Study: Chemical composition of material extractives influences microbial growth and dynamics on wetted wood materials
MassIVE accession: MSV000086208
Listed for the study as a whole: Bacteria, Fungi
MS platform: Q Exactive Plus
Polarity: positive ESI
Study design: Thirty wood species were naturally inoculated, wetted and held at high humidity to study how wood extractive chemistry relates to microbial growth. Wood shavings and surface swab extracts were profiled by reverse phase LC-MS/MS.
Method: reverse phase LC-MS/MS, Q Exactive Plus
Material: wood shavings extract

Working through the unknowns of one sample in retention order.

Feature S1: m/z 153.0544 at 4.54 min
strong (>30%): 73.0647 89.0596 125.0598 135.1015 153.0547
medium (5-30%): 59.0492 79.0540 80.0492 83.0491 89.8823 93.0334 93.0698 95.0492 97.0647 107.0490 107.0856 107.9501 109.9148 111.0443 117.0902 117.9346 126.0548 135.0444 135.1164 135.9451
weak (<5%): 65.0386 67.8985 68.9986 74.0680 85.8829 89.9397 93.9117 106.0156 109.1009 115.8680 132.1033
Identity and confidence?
Ion formula C8H9O3+; adduct and structure open.

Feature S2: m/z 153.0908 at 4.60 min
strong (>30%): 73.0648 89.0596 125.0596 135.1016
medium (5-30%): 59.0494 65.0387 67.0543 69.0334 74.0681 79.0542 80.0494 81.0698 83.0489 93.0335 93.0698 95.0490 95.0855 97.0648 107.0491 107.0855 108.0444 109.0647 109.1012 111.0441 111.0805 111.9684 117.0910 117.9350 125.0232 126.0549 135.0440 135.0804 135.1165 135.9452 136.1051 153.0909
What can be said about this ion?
C9H13O2+; most likely C9H12O2 as [M+H]+. No structure assigned. Confidence 0.75.
Assigned peaks: 59.0494 C3H7O+ (loss of C6H6O); 65.0387 C5H5+ (loss of C4H8O2); 67.0543 C5H7+ (loss of C4H6O2); 69.0334 C4H5O+ (loss of C5H8O); 73.0648 C4H9O+ (loss of C5H4O); 79.0542 C6H7+ (loss of C3H6O2); 81.0698 C6H9+ (loss of C3H4O2); 83.0489 C5H7O+ (loss of C4H6O); 93.0335 C6H5O+ (loss of C3H8O); 93.0698 C7H9+ (loss of C2H4O2); 95.0490 C6H7O+ (loss of C3H6O); 95.0855 C7H11+ (loss of C2H2O2); 97.0648 C6H9O+ (loss of C3H4O); 107.0491 C7H7O+ (loss of C2H6O); 107.0855 C8H11+ (loss of CH2O2); 109.0647 C7H9O+ (loss of C2H4O); 109.1012 C8H13+ (loss of CO2); 111.0441 C6H7O2+ (loss of C3H6); 111.0805 C7H11O+ (loss of C2H2O); 125.0596 C7H9O2+ (loss of C2H4); 135.0804 C9H11O+ (loss of H2O); 153.0909 C9H13O2+ precursor

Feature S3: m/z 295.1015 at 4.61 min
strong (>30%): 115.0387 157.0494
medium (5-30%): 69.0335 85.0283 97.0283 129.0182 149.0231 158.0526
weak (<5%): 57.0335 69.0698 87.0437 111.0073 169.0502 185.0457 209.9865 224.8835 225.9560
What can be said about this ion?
Best ion formula, uncertain: C11H19O9+. Confidence 0.53.
Assigned peaks: 69.0335 C4H5O+; 85.0283 C4H5O2+; 97.0283 C5H5O2+ (loss of C6H14O7); 111.0073 C5H3O3+ (loss of C6H16O6); 115.0387 C5H7O3+ (loss of C6H12O6); 129.0182 C5H5O4+ (loss of C6H14O5); 149.0231 C8H5O3+ (loss of C3H14O6); 157.0494 C7H9O4+ (loss of C4H10O5)

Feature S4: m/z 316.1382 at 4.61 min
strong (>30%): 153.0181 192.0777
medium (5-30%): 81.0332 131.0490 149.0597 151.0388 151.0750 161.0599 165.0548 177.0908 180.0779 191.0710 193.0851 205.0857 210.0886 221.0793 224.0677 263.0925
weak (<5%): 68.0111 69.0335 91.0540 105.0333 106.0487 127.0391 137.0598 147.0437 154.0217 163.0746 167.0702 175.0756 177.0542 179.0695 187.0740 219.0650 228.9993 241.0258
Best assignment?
C14H22NO7+; most likely C14H18O7 as [M+NH4]+. No structure assigned. Confidence 0.83.
Assigned peaks: 69.0335 C4H5O+; 81.0332 C5H5O+; 91.0540 C7H7+; 131.0490 C9H7O+ (loss of C5H15NO6); 137.0598 C8H9O2+ (loss of C6H13NO5); 149.0597 C9H9O2+ (loss of C5H13NO5); 151.0388 C8H7O3+ (loss of C6H15NO4); 151.0750 C9H11O2+ (loss of C5H11NO5); 153.0181 C7H5O4+ (loss of C7H17NO3); 161.0599 C10H9O2+ (loss of C4H13NO5); 165.0548 C9H9O3+ (loss of C5H13NO4); 167.0702 C9H11O3+ (loss of C5H11NO4); 177.0908 C11H13O2+ (loss of C3H9NO5); 179.0695 C10H11O3+ (loss of C4H11NO4); 191.0710 C11H11O3+ (loss of C3H11NO4); 192.0777 C11H12O3+•; 193.0851 C11H13O3+ (loss of C3H9NO4); 205.0857 C12H13O3+ (loss of C2H9NO4); 210.0886 C11H14O4+•; 224.0677 C11H12O5+•

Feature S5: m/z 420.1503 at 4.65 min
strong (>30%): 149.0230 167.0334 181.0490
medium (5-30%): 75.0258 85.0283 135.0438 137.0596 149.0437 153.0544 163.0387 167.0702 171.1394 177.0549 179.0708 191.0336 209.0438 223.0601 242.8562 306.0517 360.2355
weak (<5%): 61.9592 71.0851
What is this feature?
Ranked ion formulas (unconfirmed): C17H26NO11+ 0.74; C18H30NO6S2+ 0.08. The first would be C17H22O11 as [M+NH4]+. Under C17H26NO11+: fragments: 223.0601 C11H11O5+, 209.0438 C10H9O5+, 191.0336 C10H7O4+, 181.0490 C9H9O4+, 179.0708 C10H11O3+, 177.0549 C10H9O3+, 167.0702 C9H11O3+, 167.0334 C8H7O4+, 163.0387 C9H7O3+, 153.0544 C8H9O3+, 149.0437 C5H9O5+, 149.0230 C8H5O3+, 137.0596 C8H9O2+, 135.0438 C8H7O2+, 85.0283 C4H5O2+, 71.0851 C5H11+.

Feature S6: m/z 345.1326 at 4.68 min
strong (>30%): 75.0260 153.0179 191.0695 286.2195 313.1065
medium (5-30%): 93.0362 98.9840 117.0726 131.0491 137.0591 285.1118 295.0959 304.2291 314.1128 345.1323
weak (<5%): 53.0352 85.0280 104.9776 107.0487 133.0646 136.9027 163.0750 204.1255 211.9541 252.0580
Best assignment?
Best ion formula, uncertain: C19H21O6+. This scan alone may not settle the call. Confidence 0.79.
Assigned peaks: 85.0280 C4H5O2+; 107.0487 C7H7O+; 131.0491 C9H7O+; 137.0591 C8H9O2+; 153.0179 C7H5O4+ (loss of C12H16O2); 163.0750 C10H11O2+ (loss of C9H10O4); 191.0695 C11H11O3+ (loss of C8H10O3); 285.1118 C17H17O4+ (loss of C2H4O2); 295.0959 C18H15O4+ (loss of CH6O2); 313.1065 C18H17O5+ (loss of CH4O); 345.1323 C19H21O6+ precursor

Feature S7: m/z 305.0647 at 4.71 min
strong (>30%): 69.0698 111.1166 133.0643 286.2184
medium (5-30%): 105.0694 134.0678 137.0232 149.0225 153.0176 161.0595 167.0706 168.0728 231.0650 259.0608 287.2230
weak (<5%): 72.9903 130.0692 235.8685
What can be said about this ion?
Fragments with one fitting formula: 167.0706 C9H11O3+, 105.0694 C8H9+, 69.0698 C5H9+.

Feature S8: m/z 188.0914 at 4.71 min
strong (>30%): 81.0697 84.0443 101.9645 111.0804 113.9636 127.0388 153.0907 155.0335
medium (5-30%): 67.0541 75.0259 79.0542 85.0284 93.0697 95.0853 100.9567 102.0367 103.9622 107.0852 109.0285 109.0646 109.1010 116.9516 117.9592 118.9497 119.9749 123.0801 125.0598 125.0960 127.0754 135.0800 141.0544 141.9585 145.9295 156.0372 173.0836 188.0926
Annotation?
Best ion formula, uncertain: C8H14NO4+. Much of the strong signal is not assigned to this ion.
